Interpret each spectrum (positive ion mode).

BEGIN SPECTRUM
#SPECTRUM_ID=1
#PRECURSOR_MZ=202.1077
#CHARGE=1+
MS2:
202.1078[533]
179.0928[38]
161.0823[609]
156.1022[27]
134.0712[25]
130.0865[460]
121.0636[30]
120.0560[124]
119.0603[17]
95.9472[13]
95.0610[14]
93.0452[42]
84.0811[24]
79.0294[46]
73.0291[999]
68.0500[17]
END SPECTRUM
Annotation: Composition C9H16NO4+; not identified further. Class: Carboxylic acids and derivatives. A better scan would help confirm this. Observed at 11.3 min.
Peak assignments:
73.0291: C3H5O2+
130.0865: C6H12NO2+ (C3H4O2 lost)
202.1078: C9H16NO4+ precursor

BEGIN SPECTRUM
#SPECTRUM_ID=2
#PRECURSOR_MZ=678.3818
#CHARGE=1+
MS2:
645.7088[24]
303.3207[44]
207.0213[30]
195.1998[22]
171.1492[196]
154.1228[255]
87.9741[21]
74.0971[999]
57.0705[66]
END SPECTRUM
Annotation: Fragments with one fitting formula: 154.1228 C9H16NO+, 74.0971 C4H12N+, 57.0705 C4H9+. Tentative formulas, best first: C43H53ClN3O2+, score 0.28. Observed at 11.4 min.

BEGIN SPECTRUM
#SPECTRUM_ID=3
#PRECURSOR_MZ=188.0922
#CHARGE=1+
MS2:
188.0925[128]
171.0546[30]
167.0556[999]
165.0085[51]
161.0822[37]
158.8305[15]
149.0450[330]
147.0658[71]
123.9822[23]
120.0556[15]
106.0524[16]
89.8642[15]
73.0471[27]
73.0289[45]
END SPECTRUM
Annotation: Likely siloxane background ion. Observed at 11.5 min.

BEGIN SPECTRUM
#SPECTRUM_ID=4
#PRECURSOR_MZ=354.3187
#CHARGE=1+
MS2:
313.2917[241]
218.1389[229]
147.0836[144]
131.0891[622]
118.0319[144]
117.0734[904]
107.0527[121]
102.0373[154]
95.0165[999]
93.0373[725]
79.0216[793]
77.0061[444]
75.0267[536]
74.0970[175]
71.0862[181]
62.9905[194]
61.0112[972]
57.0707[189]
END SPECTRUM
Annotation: Fragments with one fitting formula: 74.0970 C4H12N+, 71.0862 C5H11+. Observed at 11.5 min.

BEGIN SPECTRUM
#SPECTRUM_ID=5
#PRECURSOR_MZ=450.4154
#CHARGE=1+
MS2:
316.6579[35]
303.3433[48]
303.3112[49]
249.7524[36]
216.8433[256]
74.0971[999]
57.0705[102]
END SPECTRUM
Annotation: Fragments with one fitting formula: 74.0971 C4H12N+, 57.0705 C4H9+. Observed at 11.3 min.

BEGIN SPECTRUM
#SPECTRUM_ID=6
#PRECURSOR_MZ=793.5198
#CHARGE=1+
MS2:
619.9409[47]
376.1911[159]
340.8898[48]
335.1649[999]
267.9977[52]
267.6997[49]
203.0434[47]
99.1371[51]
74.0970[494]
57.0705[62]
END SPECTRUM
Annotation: Fragments with one fitting formula: 74.0970 C4H12N+, 57.0705 C4H9+. Observed at 11.5 min.

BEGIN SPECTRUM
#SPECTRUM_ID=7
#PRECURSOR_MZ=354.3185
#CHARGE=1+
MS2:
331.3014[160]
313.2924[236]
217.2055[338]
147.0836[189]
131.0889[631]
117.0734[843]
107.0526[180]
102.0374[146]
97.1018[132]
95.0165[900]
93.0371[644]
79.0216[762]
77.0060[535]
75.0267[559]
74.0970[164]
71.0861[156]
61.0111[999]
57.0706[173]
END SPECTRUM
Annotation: Fragments with one fitting formula: 97.1018 C7H13+, 74.0970 C4H12N+, 71.0861 C5H11+. Observed at 11.4 min.

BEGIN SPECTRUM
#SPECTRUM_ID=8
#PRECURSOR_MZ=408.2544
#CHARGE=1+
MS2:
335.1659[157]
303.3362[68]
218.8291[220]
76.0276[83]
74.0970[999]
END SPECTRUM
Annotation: Fragments with one fitting formula: 74.0970 C4H12N+. Tentative formulas, best first: C26H34NO3+, score 0.22. Observed at 11.5 min.

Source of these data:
Instrument: Q Exactive HF
Run type: blank
Project: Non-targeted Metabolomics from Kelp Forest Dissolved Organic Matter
